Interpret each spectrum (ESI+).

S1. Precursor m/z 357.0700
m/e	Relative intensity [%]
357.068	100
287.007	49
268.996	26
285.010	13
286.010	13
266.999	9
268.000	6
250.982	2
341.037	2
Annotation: Tentative formulas, best first: C15H12F3N2O5+ (87% of fragment height). Eluted at 7.5 min.

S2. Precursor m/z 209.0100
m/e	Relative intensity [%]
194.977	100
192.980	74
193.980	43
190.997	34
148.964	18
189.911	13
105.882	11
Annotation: Reads as inorganic or metal-containing ion. Confidence 0.80. Eluted at 7.5 min.

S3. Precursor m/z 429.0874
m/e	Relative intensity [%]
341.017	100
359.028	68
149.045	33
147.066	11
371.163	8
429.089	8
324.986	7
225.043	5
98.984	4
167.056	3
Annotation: Reads as siloxane background ion. Confidence 0.95. Eluted at 8.4 min.

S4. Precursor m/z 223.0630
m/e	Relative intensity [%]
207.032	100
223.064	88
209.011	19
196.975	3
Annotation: Ion formula probably C11H12ClN2O+. Confidence 0.53. Eluted at 8.6 min.
Fragment ions: 207.032 = C10H8ClN2O+ (loss of CH4); 223.064 = C11H12ClN2O+ (precursor)

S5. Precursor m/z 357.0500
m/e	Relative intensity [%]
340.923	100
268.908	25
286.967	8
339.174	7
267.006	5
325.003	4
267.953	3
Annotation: Reads as siloxane background ion. A better scan would help confirm this. Confidence 0.93. Eluted at 9.7 min.

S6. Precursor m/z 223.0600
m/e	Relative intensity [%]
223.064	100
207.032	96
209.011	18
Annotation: Reads as siloxane background ion. Confidence 0.95. Eluted at 11.7 min.

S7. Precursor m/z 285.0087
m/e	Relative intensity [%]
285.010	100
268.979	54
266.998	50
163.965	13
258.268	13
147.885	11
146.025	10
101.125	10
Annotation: Precursor loses H2O to 266.998. Tentative formulas, best first: C11H10ClN2O3S+ (68% of fragment height). Eluted at 11.9 min.

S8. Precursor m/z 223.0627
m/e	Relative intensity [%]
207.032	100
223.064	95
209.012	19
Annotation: Ion formula probably C11H12ClN2O+. Confidence 0.64. Eluted at 11.9 min.
Fragment ions: 207.032 = C10H8ClN2O+ (loss of CH4); 223.064 = C11H12ClN2O+ (precursor)

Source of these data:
Mass spectrometer: LTQ Velos ETD
Sample: run type: blank; method: LC-MS/MS lipidomics, positive mode
Project: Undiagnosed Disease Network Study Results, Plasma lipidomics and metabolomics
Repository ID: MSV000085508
